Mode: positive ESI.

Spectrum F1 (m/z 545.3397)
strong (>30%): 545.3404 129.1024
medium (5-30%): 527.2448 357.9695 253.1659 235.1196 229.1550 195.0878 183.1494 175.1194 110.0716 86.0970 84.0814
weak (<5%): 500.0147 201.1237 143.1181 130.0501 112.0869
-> By mass alone: 143.1181 C7H15N2O+, 130.0501 C5H8NO3+, 112.0869 C5H10N3+, 110.0716 C5H8N3+, 86.0970 C5H12N+, 84.0814 C5H10N+. Possible markers: 110.0716 (histidine immonium), 86.0970 (leucine or isoleucine immonium), 84.0814 (lysine or pipecolate immonium). Retention 60 s.

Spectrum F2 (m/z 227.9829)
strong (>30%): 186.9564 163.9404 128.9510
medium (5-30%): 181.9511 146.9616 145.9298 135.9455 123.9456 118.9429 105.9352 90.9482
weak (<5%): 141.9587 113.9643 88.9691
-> Reads as inorganic or metal-containing ion. Retention 152 s.

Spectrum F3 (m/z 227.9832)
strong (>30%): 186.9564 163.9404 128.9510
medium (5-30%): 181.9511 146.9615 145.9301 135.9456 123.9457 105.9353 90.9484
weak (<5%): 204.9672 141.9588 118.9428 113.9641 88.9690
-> Reads as inorganic or metal-containing ion. Retention 222 s.

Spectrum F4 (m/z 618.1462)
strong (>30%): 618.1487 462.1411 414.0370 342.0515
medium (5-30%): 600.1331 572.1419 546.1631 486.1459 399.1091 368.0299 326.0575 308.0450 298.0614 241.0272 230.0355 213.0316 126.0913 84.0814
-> Formula candidates: C20H34N3O15P2+ 0.26. Losses from the precursor: CH2O2 to 572.1419. By mass alone: 84.0814 C5H10N+. Possible markers: 84.0814 (lysine or pipecolate immonium). Retention 240 s.

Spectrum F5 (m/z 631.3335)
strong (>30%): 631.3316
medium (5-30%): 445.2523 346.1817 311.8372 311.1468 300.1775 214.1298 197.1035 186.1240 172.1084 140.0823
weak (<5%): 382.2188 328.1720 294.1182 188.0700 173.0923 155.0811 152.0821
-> By mass alone: 173.0923 C7H13N2O3+, 172.1084 C7H14N3O2+, 152.0821 C7H10N3O+, 140.0823 C6H10N3O+. Retention 242 s.

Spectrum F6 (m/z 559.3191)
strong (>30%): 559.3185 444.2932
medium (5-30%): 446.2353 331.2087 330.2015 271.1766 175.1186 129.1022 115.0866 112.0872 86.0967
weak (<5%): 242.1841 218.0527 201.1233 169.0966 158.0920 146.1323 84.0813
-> By mass alone: 115.0866 C5H11N2O+, 112.0872 C5H10N3+, 86.0967 C5H12N+, 84.0813 C5H10N+. Retention 245 s.

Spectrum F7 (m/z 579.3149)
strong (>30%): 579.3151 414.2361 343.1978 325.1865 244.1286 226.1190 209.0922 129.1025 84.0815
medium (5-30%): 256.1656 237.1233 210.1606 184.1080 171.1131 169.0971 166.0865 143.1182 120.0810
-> By mass alone: 143.1182 C7H15N2O+, 129.1025 C6H13N2O+, 120.0810 C8H10N+, 84.0815 C5H10N+. Possible markers: 120.0810 (phenylalanine immonium), 84.0815 (lysine or pipecolate immonium). Retention 247 s.

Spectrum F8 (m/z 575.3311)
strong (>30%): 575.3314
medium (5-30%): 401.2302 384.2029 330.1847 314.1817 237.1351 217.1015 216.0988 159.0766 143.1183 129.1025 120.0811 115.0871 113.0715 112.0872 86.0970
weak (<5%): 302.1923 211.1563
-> By mass alone: 159.0766 C6H11N2O3+, 143.1183 C7H15N2O+, 129.1025 C6H13N2O+, 120.0811 C8H10N+, 115.0871 C5H11N2O+, 113.0715 C5H9N2O+, 112.0872 C5H10N3+, 86.0970 C5H12N+. Possible markers: 120.0811 (phenylalanine immonium), 86.0970 (leucine or isoleucine immonium). Retention 248 s.

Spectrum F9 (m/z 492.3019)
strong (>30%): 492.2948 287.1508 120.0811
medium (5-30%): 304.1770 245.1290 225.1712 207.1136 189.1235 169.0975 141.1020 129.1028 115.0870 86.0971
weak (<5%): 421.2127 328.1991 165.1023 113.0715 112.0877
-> By mass alone: 169.0975 C8H13N2O2+, 129.1028 C6H13N2O+, 120.0811 C8H10N+, 115.0870 C5H11N2O+, 113.0715 C5H9N2O+, 86.0971 C5H12N+. Possible markers: 120.0811 (phenylalanine immonium), 86.0971 (leucine or isoleucine immonium). Retention 250 s.

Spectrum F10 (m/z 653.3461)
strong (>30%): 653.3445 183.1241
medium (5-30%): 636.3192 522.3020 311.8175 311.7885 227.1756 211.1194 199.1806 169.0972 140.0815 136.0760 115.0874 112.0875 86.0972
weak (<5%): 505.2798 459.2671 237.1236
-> Formula candidates: C40H46N4NaO3+ 0.10. By mass alone: 136.0760 C8H10NO+, 115.0874 C5H11N2O+, 112.0875 C5H10N3+, 86.0972 C5H12N+. Possible markers: 136.0760 (tyrosine immonium), 86.0972 (leucine or isoleucine immonium). Retention 252 s.

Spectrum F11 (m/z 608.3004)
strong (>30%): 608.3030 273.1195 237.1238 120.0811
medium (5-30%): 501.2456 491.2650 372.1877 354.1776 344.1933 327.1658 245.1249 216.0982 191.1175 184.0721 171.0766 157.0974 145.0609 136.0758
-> Formula candidates: C30H46N3O8S+ 0.13. By mass alone: 171.0766 C7H11N2O3+, 145.0609 C5H9N2O3+, 120.0811 C8H10N+. Possible markers: 120.0811 (phenylalanine immonium). Retention 253 s.

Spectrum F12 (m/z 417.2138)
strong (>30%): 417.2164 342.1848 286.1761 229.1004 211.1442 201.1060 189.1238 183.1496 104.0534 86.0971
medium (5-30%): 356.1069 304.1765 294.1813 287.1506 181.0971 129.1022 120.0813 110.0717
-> Best ion formula, uncertain: C21H29N4O5+. The call may need more than this one scan. Retention 254 s.
Possible structures for C21H28N4O5 [M+H]+ (probability): NCC(=O)N1CCCC1C(=O)NC(Cc1ccccc1)C(=O)N1CCCC1C(=O)O (in silico), p=0.11 | other, p=0.89
Peak formulas, by exact mass: 86.0971 C5H12N+ | 110.0717 C5H8N3+ | 120.0813 C8H10N+ | 129.1022 C6H13N2O+ | 181.0971 C9H13N2O2+ | 183.1496 C10H19N2O+ | 189.1238 C8H17N2O3+ | 211.1442 C11H19N2O2+ | 286.1761 C13H24N3O4+ | 287.1506 C15H19N4O2+ | 294.1813 C15H24N3O3+ | 417.2164 C21H29N4O5+ precursor

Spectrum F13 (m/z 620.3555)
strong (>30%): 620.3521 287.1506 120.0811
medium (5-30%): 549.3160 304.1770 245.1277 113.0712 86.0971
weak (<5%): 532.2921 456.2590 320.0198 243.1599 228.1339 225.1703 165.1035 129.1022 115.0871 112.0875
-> By mass alone: 120.0811 C8H10N+, 115.0871 C5H11N2O+, 113.0712 C5H9N2O+, 86.0971 C5H12N+. Possible markers: 120.0811 (phenylalanine immonium), 86.0971 (leucine or isoleucine immonium). Retention 254 s.

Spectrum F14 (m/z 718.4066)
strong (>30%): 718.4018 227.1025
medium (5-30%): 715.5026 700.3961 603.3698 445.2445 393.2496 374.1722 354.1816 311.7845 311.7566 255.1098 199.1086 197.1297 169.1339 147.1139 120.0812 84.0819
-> Losses from the precursor: H2O to 700.3961. By mass alone: 120.0812 C8H10N+. Possible markers: 120.0812 (phenylalanine immonium). Retention 259 s.

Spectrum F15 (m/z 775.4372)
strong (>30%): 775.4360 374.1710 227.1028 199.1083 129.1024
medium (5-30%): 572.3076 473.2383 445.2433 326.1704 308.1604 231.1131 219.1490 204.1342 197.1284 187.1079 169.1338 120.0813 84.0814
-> By mass alone: 129.1024 C6H13N2O+, 120.0813 C8H10N+, 84.0814 C5H10N+. Possible markers: 120.0813 (phenylalanine immonium), 84.0814 (lysine or pipecolate immonium). Retention 260 s.

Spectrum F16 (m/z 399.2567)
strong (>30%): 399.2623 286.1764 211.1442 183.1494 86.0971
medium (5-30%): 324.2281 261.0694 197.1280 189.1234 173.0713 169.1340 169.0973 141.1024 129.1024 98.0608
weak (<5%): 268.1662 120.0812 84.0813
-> By mass alone: 169.1340 C9H17N2O+, 98.0608 C5H8NO+, 86.0971 C5H12N+. Possible markers: 86.0971 (leucine or isoleucine immonium). Retention 266 s.

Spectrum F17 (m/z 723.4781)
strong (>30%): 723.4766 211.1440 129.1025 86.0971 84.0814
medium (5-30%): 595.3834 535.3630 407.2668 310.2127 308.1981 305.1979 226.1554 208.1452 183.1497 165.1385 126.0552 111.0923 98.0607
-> By mass alone: 165.1385 C10H17N2+, 129.1025 C6H13N2O+, 126.0552 C6H8NO2+, 111.0923 C6H11N2+, 98.0607 C5H8NO+, 86.0971 C5H12N+, 84.0814 C5H10N+. Possible markers: 86.0971 (leucine or isoleucine immonium), 84.0814 (lysine or pipecolate immonium). Retention 267 s.

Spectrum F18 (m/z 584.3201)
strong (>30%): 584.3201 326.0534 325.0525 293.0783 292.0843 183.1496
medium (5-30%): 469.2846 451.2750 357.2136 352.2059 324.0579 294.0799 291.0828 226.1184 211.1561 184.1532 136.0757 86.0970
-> By mass alone: 86.0970 C5H12N+. Possible markers: 86.0970 (leucine or isoleucine immonium). Retention 269 s.

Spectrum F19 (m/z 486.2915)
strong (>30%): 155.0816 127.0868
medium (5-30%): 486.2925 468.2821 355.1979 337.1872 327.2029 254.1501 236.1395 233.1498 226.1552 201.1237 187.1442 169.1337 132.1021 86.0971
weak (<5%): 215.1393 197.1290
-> Likely formula C22H39N5O7 ([M+H]+, ion C22H40N5O7+). Retention 270 s.
Peak formulas, by exact mass: 86.0971 C5H12N+ | 127.0868 C6H11N2O+ | 132.1021 C6H14NO2+ | 155.0816 C7H11N2O2+ | 169.1337 C9H17N2O+ | 187.1442 C9H19N2O2+ | 201.1237 C9H17N2O3+ | 226.1552 C11H20N3O2+ | 233.1498 C10H21N2O4+ | 236.1395 C12H18N3O2+ | 254.1501 C12H20N3O3+ | 327.2029 C15H27N4O4+ | 337.1872 C16H25N4O4+ | 355.1979 C16H27N4O5+ | 468.2821 C22H38N5O6+ (H2O lost) | 486.2925 C22H40N5O7+ precursor

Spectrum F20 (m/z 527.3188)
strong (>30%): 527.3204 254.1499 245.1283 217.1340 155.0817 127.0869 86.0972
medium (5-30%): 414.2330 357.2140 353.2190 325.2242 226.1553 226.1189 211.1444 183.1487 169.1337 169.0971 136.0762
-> Best ion formula, uncertain: C24H43N6O7+. Another ion of the same compound would help confirm this. Retention 271 s.
Peak formulas, by exact mass: 86.0972 C5H12N+ | 127.0869 C6H11N2O+ | 136.0762 C8H10NO+ | 155.0817 C7H11N2O2+ | 169.0971 C8H13N2O2+ | 169.1337 C9H17N2O+ | 211.1444 C11H19N2O2+ | 217.1340 C13H17N2O+ | 226.1189 C10H16N3O3+ | 226.1553 C11H20N3O2+ | 245.1283 C14H17N2O2+ | 254.1499 C12H20N3O3+ | 353.2190 C17H29N4O4+ | 357.2140 C16H29N4O5+ | 527.3204 C24H43N6O7+ precursor

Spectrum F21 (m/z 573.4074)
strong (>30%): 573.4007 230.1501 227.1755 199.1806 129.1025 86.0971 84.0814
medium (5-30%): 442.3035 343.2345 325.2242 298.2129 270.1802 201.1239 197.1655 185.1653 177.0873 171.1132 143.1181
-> By mass alone: 129.1025 C6H13N2O+, 86.0971 C5H12N+, 84.0814 C5H10N+. Possible markers: 86.0971 (leucine or isoleucine immonium), 84.0814 (lysine or pipecolate immonium). Retention 271 s.

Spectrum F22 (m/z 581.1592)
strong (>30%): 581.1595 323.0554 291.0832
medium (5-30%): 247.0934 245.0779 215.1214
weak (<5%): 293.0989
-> Possibly a dimer of the ion at 291.0832. Formula candidates: C29H29N2O9S+ 0.46. Retention 271 s.

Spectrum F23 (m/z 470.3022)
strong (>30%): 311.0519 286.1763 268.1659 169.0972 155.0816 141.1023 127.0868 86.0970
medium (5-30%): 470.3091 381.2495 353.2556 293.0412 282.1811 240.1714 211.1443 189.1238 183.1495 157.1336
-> By mass alone: 127.0868 C6H11N2O+, 86.0970 C5H12N+. Possible markers: 86.0970 (leucine or isoleucine immonium). Retention 274 s.

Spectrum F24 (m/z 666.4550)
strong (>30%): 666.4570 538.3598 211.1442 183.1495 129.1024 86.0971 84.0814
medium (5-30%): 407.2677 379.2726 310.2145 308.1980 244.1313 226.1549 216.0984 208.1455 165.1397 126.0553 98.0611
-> Best ion formula, uncertain: C33H60N7O7+. Retention 278 s.
Peak formulas, by exact mass: 84.0814 C5H10N+ | 86.0971 C5H12N+ | 98.0611 C5H8NO+ | 126.0553 C6H8NO2+ | 129.1024 C6H13N2O+ | 165.1397 C10H17N2+ | 183.1495 C10H19N2O+ | 208.1455 C11H18N3O+ | 211.1442 C11H19N2O2+ | 216.0984 C8H14N3O4+ | 226.1549 C11H20N3O2+ | 244.1313 C11H14N7+ | 308.1980 C16H26N3O3+ | 310.2145 C16H28N3O3+ | 379.2726 C20H35N4O3+ | 407.2677 C21H35N4O4+ | 538.3598 C27H48N5O6+ | 666.4570 C33H60N7O7+ precursor

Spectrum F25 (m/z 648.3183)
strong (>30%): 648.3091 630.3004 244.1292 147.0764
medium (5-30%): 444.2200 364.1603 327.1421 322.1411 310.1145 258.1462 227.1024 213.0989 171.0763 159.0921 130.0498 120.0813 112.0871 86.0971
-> By mass alone: 171.0763 C7H11N2O3+, 159.0921 C10H11N2+, 147.0764 C5H11N2O3+, 130.0498 C5H8NO3+, 120.0813 C8H10N+, 112.0871 C5H10N3+, 86.0971 C5H12N+. Possible markers: 120.0813 (phenylalanine immonium), 86.0971 (leucine or isoleucine immonium). Retention 280 s.

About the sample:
Organism or sample type: Escherichia coli
Instrument: Q Exactive
Treatment: domoic acid
Strain: Nissle
Material: culture extract
Method: with iron addition
Project: 01212021 Chelomics-versus-native-metabolomics benchmarking data
Repository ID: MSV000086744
